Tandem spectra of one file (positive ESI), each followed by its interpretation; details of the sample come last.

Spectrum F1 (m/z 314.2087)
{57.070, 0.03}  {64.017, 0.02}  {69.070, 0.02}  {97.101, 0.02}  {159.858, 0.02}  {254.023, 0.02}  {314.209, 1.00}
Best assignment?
Best ion formula, uncertain: C18H29NNaO2+. Another ion of the same compound would help confirm this. (p = 0.77). Retention 1206 s.
Peak assignments: m/z 57.070 C4H9+; m/z 69.070 C5H9+; m/z 97.101 C7H13+; m/z 314.209 precursor

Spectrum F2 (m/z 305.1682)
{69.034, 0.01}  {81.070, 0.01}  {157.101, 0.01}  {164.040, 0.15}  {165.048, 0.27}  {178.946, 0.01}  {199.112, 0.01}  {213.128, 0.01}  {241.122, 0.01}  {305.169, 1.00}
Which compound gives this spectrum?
Tentative formulas, best first: C17H25N2OS+ 0.63. The first would be C17H24N2OS as [M+H]+. Under C17H25N2OS+: main product ions: 213.128 C15H17O+, 165.048 C8H9N2S+, 81.070 C6H9+. Retention 1157 s.

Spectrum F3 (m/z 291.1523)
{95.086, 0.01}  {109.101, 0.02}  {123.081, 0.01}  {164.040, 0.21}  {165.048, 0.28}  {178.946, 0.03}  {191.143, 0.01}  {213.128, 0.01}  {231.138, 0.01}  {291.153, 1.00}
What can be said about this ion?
By mass alone: 109.101 C8H13+. Tentative formulas, best first: C16H23N2OS+ 0.31. Retention 1116 s.

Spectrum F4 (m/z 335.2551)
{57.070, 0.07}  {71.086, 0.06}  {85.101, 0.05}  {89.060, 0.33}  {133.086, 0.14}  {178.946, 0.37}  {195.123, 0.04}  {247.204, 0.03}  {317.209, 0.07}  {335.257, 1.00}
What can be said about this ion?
By mass alone: 133.086 C6H13O3+, 89.060 C4H9O2+, 85.101 C6H13+, 71.086 C5H11+, 57.070 C4H9+. Possible markers: 133.086 (polyethylene glycol unit), 89.060 (polyethylene glycol unit). Retention 1187 s.

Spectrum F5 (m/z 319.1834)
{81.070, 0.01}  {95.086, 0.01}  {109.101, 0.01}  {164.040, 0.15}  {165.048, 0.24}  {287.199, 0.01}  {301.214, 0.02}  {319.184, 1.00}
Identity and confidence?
Tentative formulas, best first: C18H27N2OS+ 0.70. The first would be C18H26N2OS as [M+H]+. Under C18H27N2OS+: assigned ions: 165.048 C8H9N2S+, 95.086 C7H11+, 81.070 C6H9+. Retention 1178 s.

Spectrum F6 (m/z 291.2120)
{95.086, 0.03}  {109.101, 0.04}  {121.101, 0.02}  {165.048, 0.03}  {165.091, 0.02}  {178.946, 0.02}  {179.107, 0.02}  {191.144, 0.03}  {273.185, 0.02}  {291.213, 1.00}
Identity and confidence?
By mass alone: 121.101 C9H13+, 109.101 C8H13+, 95.086 C7H11+. Retention 1109 s.

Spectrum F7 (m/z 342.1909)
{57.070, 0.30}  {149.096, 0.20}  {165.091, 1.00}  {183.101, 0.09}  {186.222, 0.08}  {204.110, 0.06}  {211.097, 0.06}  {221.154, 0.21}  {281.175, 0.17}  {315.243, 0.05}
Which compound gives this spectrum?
C17H28NO6+; most likely C17H24O6 as [M+NH4]+. No structure assigned. (p = 0.85). Retention 1079 s.
Peak assignments: m/z 57.070 C4H9+; m/z 149.096 C10H13O+; m/z 165.091 C10H13O2+; m/z 183.101 C10H15O3+; m/z 211.097 C11H15O4+; m/z 221.154 C14H21O2+; m/z 281.175 C16H25O4+

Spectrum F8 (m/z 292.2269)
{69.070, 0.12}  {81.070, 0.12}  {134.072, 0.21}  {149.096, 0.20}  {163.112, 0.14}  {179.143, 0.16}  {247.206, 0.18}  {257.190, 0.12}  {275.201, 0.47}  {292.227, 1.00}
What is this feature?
Best ion formula, uncertain: C18H30NO2+. (p = 0.89). Retention 1084 s.
Peak assignments: m/z 69.070 C5H9+; m/z 81.070 C6H9+; m/z 149.096 C10H13O+; m/z 163.112 C11H15O+; m/z 179.143 C12H19O+; m/z 247.206 C17H27O+; m/z 257.190 C18H25O+; m/z 275.201 C18H27O2+; m/z 292.227 precursor
Ranked candidates for C18H26O2 [M+NH4]+: Nandrolone, CC12CCC3C4CCC(=O)C=C4CCC3C1CCC2O, p=0.16; something else, p=0.84

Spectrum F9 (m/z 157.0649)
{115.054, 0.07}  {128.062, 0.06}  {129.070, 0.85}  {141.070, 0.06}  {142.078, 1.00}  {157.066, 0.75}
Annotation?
Composition C11H9O+; not identified further. Retention 1125 s.

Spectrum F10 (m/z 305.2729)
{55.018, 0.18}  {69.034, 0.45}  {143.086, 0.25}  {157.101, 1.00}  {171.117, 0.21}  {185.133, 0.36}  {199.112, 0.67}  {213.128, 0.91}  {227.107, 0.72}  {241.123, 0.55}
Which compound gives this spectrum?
By mass alone: 69.034 C4H5O+, 55.018 C3H3O+. Retention 1128 s.

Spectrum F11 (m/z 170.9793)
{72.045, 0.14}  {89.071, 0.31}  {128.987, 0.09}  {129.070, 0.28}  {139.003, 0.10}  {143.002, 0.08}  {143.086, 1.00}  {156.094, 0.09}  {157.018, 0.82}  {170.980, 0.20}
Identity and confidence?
Unassigned. Retention 1200 s.

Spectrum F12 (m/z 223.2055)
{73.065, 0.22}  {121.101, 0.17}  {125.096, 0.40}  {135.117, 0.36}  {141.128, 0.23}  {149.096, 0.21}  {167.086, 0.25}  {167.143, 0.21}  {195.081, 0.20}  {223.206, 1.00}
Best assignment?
C15H27O+; most likely C15H26O as [M+H]+. No structure assigned. (p = 0.77). Retention 1106 s.
Peak assignments: m/z 73.065 C4H9O+; m/z 121.101 C9H13+; m/z 125.096 C8H13O+; m/z 135.117 C10H15+; m/z 141.128 C9H17O+; m/z 167.143 C11H19O+; m/z 223.206 precursor

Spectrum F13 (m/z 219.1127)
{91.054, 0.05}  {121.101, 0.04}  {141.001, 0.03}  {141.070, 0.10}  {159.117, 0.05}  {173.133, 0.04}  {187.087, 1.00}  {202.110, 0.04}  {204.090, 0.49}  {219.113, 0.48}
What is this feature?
C12H15N2O2+; most likely C12H14N2O2 as [M+H]+. No structure assigned. (p = 0.85). Retention 1073 s.
Peak assignments: m/z 91.054 C7H7+; m/z 141.070 C11H9+; m/z 187.087 C11H11N2O+; m/z 204.090 C11H12N2O2+•; m/z 219.113 precursor
Ranked candidates for C12H14N2O2 [M+H]+: 1,3,3-trimethyl-2-methylidene-5-nitroindole, C=C1N(C)c2ccc([N+](=O)[O-])cc2C1(C)C, p=0.13; 2,2,4-trimethyl-6-nitro-1H-quinoline, CC1=CC(C)(C)Nc2ccc([N+](=O)[O-])cc21, p=0.11; something else, p=0.76

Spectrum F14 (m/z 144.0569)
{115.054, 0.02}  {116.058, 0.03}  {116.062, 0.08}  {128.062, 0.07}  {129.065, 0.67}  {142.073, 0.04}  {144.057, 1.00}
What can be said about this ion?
Neutral losses: CO to 116.062. Retention 1122 s.

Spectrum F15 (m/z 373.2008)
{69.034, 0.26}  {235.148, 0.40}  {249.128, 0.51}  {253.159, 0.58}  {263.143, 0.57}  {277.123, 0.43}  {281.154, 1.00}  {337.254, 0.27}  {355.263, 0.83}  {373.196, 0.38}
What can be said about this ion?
Best ion formula, uncertain: C22H29O5+. (p = 0.79). Retention 1146 s.
Peak assignments: m/z 69.034 C4H5O+; m/z 235.148 C18H19+; m/z 253.159 C18H21O+; m/z 263.143 C19H19O+; m/z 277.123 C19H17O2+; m/z 281.154 C19H21O2+

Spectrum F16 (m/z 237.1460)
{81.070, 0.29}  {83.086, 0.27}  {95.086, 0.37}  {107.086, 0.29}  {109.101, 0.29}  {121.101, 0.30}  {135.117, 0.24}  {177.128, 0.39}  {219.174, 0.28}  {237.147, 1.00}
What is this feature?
Best ion formula, uncertain: C12H22NaO3+. This spectrum alone may not be enough to confirm it. (p = 0.77). Retention 1110 s.
Peak assignments: m/z 81.070 C6H9+; m/z 83.086 C6H11+; m/z 95.086 C7H11+; m/z 107.086 C8H11+; m/z 109.101 C8H13+; m/z 121.101 C9H13+; m/z 135.117 C10H15+; m/z 177.128 C12H17O+; m/z 237.147 precursor

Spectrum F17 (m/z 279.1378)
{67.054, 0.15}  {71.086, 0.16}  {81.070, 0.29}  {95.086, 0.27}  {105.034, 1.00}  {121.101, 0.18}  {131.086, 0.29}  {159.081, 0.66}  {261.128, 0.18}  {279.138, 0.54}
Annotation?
C19H19O2+; most likely C19H18O2 as [M+H]+. No structure assigned. (p = 0.72). Retention 1136 s.
Peak assignments: m/z 67.054 C5H7+; m/z 71.086 C5H11+; m/z 81.070 C6H9+; m/z 95.086 C7H11+; m/z 105.034 C7H5O+; m/z 121.101 C9H13+; m/z 131.086 C10H11+; m/z 159.081 C11H11O+; m/z 261.128 C19H17O+; m/z 279.138 precursor

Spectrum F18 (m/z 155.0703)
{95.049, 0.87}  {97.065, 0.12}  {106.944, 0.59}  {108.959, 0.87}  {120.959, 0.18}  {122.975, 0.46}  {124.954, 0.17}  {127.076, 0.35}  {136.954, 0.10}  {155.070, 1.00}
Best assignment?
Composition C8H11O3+; not identified further. Retention 1090 s.

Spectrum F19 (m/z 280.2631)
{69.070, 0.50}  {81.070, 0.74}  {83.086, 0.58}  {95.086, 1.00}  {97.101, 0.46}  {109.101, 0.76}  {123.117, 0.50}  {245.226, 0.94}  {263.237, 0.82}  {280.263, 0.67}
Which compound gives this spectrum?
Likely the lipid FA 18:2 amide (C18H33NO, [M+H]+). (p = 0.77). Retention 1197 s.
Peak assignments: m/z 69.070 C5H9+; m/z 81.070 C6H9+; m/z 83.086 C6H11+; m/z 95.086 C7H11+; m/z 97.101 C7H13+; m/z 109.101 C8H13+; m/z 123.117 C9H15+; m/z 245.226 C18H29+; m/z 263.237 C18H31O+; m/z 280.263 precursor

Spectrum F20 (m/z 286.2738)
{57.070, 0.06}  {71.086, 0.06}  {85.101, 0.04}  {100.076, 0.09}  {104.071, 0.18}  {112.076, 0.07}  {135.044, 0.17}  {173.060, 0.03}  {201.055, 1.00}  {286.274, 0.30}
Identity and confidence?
Composition C17H36NO2+; not identified further. Another ion of the same compound would help confirm this. Retention 1067 s.

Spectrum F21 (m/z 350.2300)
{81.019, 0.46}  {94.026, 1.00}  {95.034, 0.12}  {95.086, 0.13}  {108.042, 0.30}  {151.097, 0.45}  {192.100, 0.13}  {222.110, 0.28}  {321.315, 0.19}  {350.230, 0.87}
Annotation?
C18H33NNaO4+; most likely C18H33NO4 as [M+Na]+. No structure assigned. (p = 0.78). Retention 1112 s.
Peak assignments: m/z 81.019 CH5O4+; m/z 94.026 C3H5NNaO+; m/z 95.034 C2H7O4+; m/z 95.086 C7H11+; m/z 108.042 C4H7NNaO+; m/z 151.097 C6H15O4+; m/z 192.100 C9H15NNaO2+; m/z 222.110 C10H17NNaO3+; m/z 350.230 precursor

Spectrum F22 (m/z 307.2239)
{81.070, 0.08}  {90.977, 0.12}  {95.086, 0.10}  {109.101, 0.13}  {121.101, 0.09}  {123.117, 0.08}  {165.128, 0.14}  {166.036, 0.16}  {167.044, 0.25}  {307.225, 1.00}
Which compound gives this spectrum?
By mass alone: 123.117 C9H15+, 109.101 C8H13+, 95.086 C7H11+, 81.070 C6H9+. Retention 1154 s.

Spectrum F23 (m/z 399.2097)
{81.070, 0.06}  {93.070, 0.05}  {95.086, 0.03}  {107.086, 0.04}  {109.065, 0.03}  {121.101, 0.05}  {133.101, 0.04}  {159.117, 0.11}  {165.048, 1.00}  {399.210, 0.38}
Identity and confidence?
Best ion formula, uncertain: C23H31N2O2S+. (p = 0.69). Retention 1097 s.
Peak assignments: m/z 81.070 C6H9+; m/z 93.070 C7H9+; m/z 121.101 C9H13+; m/z 159.117 C12H15+; m/z 165.048 C8H9N2S+; m/z 399.210 precursor

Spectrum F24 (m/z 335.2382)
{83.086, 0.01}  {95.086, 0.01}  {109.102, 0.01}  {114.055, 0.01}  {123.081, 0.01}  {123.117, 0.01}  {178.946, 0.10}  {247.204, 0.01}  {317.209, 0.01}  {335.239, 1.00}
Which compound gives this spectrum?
By mass alone: 123.117 C9H15+, 123.081 C8H11O+, 114.055 C5H8NO2+, 109.102 C8H13+, 95.086 C7H11+, 83.086 C6H11+. Retention 1139 s.

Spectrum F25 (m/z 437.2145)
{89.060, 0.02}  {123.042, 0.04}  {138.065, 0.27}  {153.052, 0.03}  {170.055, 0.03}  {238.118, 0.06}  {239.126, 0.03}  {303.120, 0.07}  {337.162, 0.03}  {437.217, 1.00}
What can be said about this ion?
By mass alone: 89.060 C4H9O2+. Retention 1095 s.

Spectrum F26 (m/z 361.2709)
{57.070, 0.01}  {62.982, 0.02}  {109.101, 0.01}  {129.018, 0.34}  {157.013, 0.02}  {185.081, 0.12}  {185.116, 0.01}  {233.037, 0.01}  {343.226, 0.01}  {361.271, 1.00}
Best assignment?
Composition C21H38NaO3+; not identified further. Another ion of the same compound would help confirm this. Retention 1178 s.

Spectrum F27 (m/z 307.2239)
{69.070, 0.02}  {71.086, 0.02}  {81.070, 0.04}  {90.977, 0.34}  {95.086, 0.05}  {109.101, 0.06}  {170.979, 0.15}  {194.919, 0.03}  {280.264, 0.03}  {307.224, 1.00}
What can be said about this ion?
By mass alone: 109.101 C8H13+, 95.086 C7H11+, 81.070 C6H9+, 71.086 C5H11+, 69.070 C5H9+. Retention 1187 s.

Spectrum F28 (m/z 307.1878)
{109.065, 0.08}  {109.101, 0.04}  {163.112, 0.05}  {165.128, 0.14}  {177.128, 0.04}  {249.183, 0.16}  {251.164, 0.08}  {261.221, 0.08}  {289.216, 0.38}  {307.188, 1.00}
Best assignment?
By mass alone: 165.128 C11H17O+, 109.101 C8H13+, 109.065 C7H9O+. Retention 1066 s.

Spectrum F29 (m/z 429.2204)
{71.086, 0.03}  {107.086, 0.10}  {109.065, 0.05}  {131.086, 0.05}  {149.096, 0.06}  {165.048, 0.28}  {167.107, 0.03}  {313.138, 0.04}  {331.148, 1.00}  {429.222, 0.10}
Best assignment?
Tentative formulas, best first: C24H33N2O3S+ 0.80. The first would be C24H32N2O3S as [M+H]+. Under C24H33N2O3S+: main product ions: 331.148 C18H23N2O2S+, 165.048 C8H9N2S+, 149.096 C10H13O+, 131.086 C10H11+, 109.065 C7H9O+, 107.086 C8H11+. Retention 1170 s.

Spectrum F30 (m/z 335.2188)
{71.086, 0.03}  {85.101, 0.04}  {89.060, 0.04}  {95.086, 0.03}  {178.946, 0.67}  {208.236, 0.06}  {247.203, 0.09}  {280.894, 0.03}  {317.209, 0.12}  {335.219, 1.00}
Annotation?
C18H32NaO4+; most likely C18H32O4 as [M+Na]+. No structure assigned. Retention 1214 s.

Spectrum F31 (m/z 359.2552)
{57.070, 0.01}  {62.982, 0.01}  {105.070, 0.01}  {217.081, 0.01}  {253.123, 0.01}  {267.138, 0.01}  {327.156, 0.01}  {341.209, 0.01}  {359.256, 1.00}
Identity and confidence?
Composition C21H36NaO3+; not identified further. Another ion of the same compound would help confirm this. Retention 1152 s.

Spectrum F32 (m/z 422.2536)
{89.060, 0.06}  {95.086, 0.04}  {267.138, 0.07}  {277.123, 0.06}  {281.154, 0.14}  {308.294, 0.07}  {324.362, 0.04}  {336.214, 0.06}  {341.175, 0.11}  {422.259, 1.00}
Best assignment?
By mass alone: 95.086 C7H11+, 89.060 C4H9O2+. Possible markers: 89.060 (polyethylene glycol unit). Retention 1141 s.

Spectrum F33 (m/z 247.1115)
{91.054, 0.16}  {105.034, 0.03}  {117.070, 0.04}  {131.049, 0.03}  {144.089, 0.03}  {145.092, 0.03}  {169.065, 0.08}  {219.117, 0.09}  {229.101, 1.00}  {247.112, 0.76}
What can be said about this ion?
C18H15O+; most likely C18H14O as [M+H]+. No structure assigned. (p = 0.83). Retention 1117 s.
Peak assignments: m/z 91.054 C7H7+; m/z 117.070 C9H9+; m/z 169.065 C12H9O+; m/z 219.117 C17H15+; m/z 229.101 C18H13+; m/z 247.112 precursor

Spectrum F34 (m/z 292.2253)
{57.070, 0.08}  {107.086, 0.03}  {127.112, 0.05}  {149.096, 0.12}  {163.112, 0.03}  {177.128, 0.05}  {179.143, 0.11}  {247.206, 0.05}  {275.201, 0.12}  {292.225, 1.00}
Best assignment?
By mass alone: 127.112 C8H15O+, 107.086 C8H11+, 57.070 C4H9+. Retention 1112 s.

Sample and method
Acquired on: Q Exactive HF
Study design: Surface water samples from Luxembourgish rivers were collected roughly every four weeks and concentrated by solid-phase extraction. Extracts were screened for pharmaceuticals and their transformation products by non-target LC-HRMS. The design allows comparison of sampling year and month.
Material: river surface water
Method: LC-HRMS Q Exactive HF, positive mode
Setting: river, Luxembourg monitoring
Extract: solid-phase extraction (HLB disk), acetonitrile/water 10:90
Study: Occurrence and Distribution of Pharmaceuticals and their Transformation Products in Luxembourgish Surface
